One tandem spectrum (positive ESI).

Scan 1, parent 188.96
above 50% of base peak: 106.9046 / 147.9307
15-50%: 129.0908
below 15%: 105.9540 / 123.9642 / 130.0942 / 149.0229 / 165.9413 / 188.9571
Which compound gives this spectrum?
Reads as inorganic or metal-containing ion. Estimated probability 0.80. RT 4042 s.

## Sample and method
Sample origin: Aspergillus wentii
Instrument: Q Exactive
Title: FAC-MS A terreus
Accession: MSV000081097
